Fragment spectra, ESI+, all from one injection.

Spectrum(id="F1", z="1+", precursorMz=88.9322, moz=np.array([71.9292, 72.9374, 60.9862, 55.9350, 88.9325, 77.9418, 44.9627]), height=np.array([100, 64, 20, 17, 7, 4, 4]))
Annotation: Reads as inorganic or metal-containing ion. Estimated probability 0.80. It comes off at 7.7 min.

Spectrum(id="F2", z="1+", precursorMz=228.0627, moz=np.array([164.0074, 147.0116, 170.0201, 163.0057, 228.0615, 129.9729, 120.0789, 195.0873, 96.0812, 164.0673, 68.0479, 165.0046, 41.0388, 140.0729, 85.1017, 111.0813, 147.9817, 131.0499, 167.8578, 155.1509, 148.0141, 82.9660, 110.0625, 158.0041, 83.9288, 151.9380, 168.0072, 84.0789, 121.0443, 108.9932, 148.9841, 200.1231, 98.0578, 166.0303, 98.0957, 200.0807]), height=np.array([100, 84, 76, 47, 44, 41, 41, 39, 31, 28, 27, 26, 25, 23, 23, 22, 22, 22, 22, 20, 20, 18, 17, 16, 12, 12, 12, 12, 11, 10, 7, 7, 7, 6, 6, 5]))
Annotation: Small ions: 41.0388 C3H5+. It comes off at 8.4 min.

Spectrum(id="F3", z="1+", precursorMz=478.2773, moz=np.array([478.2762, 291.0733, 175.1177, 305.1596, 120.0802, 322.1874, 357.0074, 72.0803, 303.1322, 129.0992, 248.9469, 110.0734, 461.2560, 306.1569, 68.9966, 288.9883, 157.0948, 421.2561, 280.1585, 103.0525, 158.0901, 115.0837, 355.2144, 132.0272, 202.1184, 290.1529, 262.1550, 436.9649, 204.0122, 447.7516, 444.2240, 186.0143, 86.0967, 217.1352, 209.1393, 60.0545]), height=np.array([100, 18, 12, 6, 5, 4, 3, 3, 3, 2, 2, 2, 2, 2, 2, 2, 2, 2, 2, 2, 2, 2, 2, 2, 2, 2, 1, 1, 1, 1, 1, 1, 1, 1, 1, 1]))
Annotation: Assigned ions: 305.1596 C15H21N4O3+, 175.1177 C6H15N4O2+. Tentative composition C22H36N7O5+. Likely class: Polypeptides. Estimated probability 0.54. It comes off at 8.5 min.
Candidates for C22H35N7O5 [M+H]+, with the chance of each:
CC(C)C(NC(=O)CN)C(=O)NC(Cc1ccccc1)C(=O)NC(CCCN=C(N)N)C(=O)O, p=0.15
none of these, p=0.85

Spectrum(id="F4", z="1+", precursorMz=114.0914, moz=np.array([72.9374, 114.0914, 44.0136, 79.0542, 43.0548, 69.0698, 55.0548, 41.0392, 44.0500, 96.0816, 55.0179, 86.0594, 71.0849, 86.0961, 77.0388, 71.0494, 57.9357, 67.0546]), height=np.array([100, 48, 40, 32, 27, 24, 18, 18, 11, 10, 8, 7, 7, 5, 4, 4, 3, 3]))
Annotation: Neutral losses: H2O to 96.0816, H2O + NH3 to 79.0542, CH3NO to 69.0698. Assigned ions: 79.0542 C6H7+, 69.0698 C5H9+, 44.0136 CH2NO+, 43.0548 C3H7+. [M+H]+ of C6H11NO; best candidate, uncertain: Caprolactam, OC1=NCCCCC1. Likely class: Lactams. Estimated probability 0.63. It comes off at 8.5 min.
Candidates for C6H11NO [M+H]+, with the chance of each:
Caprolactam, OC1=NCCCCC1, p=0.63
none of these, p=0.37

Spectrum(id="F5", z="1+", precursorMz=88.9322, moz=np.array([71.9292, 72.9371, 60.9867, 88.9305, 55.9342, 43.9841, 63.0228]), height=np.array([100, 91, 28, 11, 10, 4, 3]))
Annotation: Reads as inorganic or metal-containing ion. Estimated probability 0.80. It comes off at 8.7 min.

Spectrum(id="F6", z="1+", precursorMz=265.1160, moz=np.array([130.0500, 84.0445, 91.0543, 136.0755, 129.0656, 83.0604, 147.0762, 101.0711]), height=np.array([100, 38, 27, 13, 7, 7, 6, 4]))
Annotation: Small ions: 130.0500 C5H8NO3+, 91.0543 C7H7+, 84.0445 C4H6NO+. Candidate ion formulas, none certain: C11H18N2NaO4+, score 0.09. It comes off at 8.8 min.

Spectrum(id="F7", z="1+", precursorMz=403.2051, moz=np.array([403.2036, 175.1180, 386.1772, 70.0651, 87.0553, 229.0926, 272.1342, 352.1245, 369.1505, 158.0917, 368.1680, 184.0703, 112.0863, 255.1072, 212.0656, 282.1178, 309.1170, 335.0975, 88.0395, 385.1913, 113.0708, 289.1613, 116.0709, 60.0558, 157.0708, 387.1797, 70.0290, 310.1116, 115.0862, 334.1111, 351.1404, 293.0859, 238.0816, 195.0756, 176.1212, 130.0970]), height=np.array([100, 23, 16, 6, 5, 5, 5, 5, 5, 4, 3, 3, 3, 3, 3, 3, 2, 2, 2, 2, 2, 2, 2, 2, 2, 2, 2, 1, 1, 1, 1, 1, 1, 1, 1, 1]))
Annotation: Neutral losses: NH3 to 386.1772, H2O + NH3 to 368.1680. Fragment formulas: 386.1772 C14H24N7O6+, 175.1180 C6H15N4O2+, 87.0553 C3H7N2O+, 70.0651 C4H8N+. Tentatively Asn-Asn-Arg, NC(=O)CC(N)C(=O)NC(CC(N)=O)C(=O)NC(CCCN=C(N)N)C(=O)O or a related isomer (C14H26N8O6, [M+H]+). Likely class: Polypeptides. Estimated probability 0.59. It comes off at 9.1 min.
Candidates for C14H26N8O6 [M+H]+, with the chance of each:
Asn-Asn-Arg, NC(=O)CC(N)C(=O)NC(CC(N)=O)C(=O)NC(CCCN=C(N)N)C(=O)O, p=0.59
none of these, p=0.41

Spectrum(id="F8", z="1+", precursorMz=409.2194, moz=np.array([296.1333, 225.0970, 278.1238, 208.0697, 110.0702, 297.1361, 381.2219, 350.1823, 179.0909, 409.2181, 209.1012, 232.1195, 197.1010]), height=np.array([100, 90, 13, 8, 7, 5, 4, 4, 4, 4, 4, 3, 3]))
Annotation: Assigned ions: 381.2219 C17H29N6O4+, 296.1333 C12H18N5O4+, 278.1238 C12H16N5O3+, 225.0970 C9H13N4O3+, 110.0702 C5H8N3+. Tentative composition C18H29N6O5+. Estimated probability 0.54. It comes off at 9.1 min.

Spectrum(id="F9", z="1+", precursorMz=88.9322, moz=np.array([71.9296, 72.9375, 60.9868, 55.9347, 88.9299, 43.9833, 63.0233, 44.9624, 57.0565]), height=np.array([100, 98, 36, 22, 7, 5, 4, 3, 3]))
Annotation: Reads as inorganic or metal-containing ion. Estimated probability 0.80. It comes off at 9.5 min.

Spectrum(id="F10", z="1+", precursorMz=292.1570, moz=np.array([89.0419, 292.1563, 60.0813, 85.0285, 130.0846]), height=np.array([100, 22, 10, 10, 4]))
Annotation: Main product ions: 89.0419 C4H9S+, 85.0285 C4H5O2+, 60.0813 C3H10N+. Tentative composition C13H26NO4S+. Estimated probability 0.78. It comes off at 9.6 min.

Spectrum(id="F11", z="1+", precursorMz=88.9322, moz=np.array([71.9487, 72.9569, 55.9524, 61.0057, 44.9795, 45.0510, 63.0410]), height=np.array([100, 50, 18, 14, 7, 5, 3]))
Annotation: Reads as inorganic or metal-containing ion. Estimated probability 0.80. It comes off at 10.1 min.

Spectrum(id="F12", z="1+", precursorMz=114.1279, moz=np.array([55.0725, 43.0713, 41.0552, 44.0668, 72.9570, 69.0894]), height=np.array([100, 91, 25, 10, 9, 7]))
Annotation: Tentative composition C7H16N+. Some main peaks are unassigned, so the spectrum may be mixed. It comes off at 10.2 min.

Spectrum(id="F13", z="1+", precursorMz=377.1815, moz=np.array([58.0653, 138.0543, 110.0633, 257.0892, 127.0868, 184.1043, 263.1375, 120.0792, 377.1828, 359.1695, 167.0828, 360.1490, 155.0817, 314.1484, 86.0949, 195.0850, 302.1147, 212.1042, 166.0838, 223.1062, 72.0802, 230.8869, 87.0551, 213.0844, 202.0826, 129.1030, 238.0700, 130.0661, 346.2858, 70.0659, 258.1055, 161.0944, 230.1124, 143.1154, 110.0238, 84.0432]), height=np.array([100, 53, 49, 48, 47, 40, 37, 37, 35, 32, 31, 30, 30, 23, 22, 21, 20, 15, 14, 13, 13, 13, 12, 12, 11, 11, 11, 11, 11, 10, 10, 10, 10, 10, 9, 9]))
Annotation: Neutral losses: H2O to 359.1695. Fragment formulas: 263.1375 C14H19N2O3+, 138.0543 C7H8NO2+, 127.0868 C6H11N2O+, 58.0653 C3H8N+. C18H25N4O5+; most likely C18H24N4O5 as [M+H]+. No structure assigned. Estimated probability 0.82. It comes off at 10.4 min.

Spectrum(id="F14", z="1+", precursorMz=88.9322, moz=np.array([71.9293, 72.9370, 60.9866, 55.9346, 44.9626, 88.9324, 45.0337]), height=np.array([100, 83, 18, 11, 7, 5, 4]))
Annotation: Reads as inorganic or metal-containing ion. Estimated probability 0.80. It comes off at 10.7 min.

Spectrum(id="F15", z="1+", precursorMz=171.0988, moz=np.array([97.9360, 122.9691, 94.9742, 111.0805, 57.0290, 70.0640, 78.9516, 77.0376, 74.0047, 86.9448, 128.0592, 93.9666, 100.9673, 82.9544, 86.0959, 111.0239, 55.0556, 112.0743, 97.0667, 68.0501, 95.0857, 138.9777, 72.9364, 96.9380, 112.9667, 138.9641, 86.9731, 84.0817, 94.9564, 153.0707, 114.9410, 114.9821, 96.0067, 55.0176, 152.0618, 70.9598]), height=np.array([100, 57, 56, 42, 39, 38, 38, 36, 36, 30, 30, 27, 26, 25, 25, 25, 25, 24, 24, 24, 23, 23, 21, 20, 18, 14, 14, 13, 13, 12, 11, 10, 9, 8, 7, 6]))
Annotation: No confident match or formula. It comes off at 10.8 min.

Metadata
Source: Homo sapiens
Acquired on: 6545 Q-TOF LC/MS
Data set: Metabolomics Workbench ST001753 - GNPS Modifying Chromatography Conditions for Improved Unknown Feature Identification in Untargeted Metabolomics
